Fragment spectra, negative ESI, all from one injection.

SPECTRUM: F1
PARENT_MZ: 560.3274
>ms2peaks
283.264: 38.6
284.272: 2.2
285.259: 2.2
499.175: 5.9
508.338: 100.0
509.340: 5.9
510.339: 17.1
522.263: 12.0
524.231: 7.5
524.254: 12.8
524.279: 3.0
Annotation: A weak lead: LPC 18:0, C26H54NO7P, [M+Cl]-. The selected precursor is its M+2 isotope peak. It comes off at 172 s. CE 30.

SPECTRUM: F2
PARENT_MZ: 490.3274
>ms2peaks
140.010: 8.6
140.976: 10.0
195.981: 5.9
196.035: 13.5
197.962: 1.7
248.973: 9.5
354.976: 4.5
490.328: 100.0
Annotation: Composition C25H49NO6P-; not identified further. A better scan would help confirm this. The spectrum may be mixed. It comes off at 172 s. CE 30.

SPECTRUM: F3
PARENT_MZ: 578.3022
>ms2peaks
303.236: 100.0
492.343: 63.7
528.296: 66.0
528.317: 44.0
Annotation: Ion formula probably C28H50ClNO7P-. A better scan would help confirm this. It comes off at 173 s. CE 30.

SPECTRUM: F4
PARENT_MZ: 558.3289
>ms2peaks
224.071: 2.6
283.264: 55.9 <C18H35O2->
508.339: 100.0
508.376: 4.7
508.446: 2.1
520.229: 2.1
522.239: 5.9
522.266: 14.6
Annotation: Probably LPC 18:0, C26H54NO7P, as [M+Cl]-. It comes off at 173 s. CE 30.

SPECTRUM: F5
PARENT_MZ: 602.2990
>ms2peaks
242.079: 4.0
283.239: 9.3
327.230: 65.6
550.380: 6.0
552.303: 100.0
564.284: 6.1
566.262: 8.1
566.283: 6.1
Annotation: Ion formula probably C30H50ClNO7P-. It comes off at 173 s. CE 30.

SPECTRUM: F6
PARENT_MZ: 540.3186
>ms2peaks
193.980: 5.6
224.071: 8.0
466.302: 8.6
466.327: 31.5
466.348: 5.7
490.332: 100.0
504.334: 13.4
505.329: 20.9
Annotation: Ion formula probably C26H52ClNO6P-. This ion alone may not settle the call. It comes off at 174 s. CE 30.

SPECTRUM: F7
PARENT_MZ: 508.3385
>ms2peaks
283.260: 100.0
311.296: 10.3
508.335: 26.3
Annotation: Composition C25H51NO7P-; not identified further. A better scan would help confirm this. It comes off at 175 s. CE 30.

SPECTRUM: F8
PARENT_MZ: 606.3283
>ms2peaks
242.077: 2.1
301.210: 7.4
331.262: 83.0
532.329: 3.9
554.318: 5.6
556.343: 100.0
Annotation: Ranked ion formulas (unconfirmed): C30H54ClNO7P-, score 0.16; C29H52NO10S-, score 0.10. It comes off at 175 s. CE 30.

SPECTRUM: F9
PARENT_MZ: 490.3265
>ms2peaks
140.014: 4.7
195.978: 1.6
196.038: 7.0 <C5H11NO5P->
197.979: 0.6
248.980: 3.3
293.283: 2.1 <C20H37O- (C5H12NO5P lost)>
429.277: 1.8 <C23H42O5P- (C2H7NO lost)>
490.330: 100.0 <C25H49NO6P- precursor>
Annotation: Composition C25H49NO6P-; not identified further. Class: Glycerophospholipids. A better scan would help confirm this. It comes off at 175 s. CE 30.

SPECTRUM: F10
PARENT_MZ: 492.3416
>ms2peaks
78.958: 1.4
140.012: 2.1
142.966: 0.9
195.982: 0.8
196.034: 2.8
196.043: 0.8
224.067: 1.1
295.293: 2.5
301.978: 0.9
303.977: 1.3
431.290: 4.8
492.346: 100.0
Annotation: Likely formula C25H52NO6P ([M-H]-, ion C25H51NO6P-). It comes off at 175 s. CE 30.

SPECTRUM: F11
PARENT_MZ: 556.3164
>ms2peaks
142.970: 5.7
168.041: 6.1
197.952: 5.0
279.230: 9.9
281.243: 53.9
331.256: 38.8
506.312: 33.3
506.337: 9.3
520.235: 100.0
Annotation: Composition C26H52ClNO7P-; not identified further. A better scan would help confirm this. It comes off at 176 s. CE 30.

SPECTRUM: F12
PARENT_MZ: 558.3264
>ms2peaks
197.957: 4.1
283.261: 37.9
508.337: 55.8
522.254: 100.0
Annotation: Ion formula probably C26H54ClNO7P-. Much of the strong signal is not assigned to this ion. It comes off at 176 s. CE 30.

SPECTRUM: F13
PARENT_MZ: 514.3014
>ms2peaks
193.978: 4.6 <C5H6ClNO3P->
224.068: 4.3
248.975: 2.3
464.310: 100.0
478.317: 2.5
Annotation: Ion formula probably C24H50ClNO6P-. It comes off at 177 s. CE 30.

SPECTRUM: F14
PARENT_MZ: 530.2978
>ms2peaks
224.070: 5.3
255.231: 87.3 <C16H31O2->
480.307: 100.0
494.227: 15.8
Annotation: Probably LPC 16:0, C24H50NO7P, as [M+Cl]-. It comes off at 177 s. CE 30.

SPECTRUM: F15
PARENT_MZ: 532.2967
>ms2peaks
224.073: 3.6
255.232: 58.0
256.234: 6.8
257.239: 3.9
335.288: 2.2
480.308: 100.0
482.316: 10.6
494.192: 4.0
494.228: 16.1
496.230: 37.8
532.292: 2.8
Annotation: Probably LPC 16:0, C24H50NO7P, as [M+Cl]-. The selected precursor is its M+2 isotope peak. It comes off at 177 s. CE 30.

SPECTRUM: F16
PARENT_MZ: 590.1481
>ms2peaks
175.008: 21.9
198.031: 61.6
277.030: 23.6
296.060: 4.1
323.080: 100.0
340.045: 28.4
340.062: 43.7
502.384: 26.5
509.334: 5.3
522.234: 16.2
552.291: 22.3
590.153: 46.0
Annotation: Ranked ion formulas (unconfirmed): C27H28NO14-, score 0.57. The first would be C27H29NO14 as [M-H]-. Under C27H28NO14-: fragment formulas: 340.045 C17H10NO7-, 296.060 C9H14NO10-, 175.008 C2H7O9-. It comes off at 177 s. CE 30.

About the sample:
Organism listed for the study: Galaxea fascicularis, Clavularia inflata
Instrument: ABI Sciex 6600 TripleTOF
Time: 72 h
Material: whole coral holobiont
Method: HILIC, negative mode
Treatment: heat stress (33 °C)
Sample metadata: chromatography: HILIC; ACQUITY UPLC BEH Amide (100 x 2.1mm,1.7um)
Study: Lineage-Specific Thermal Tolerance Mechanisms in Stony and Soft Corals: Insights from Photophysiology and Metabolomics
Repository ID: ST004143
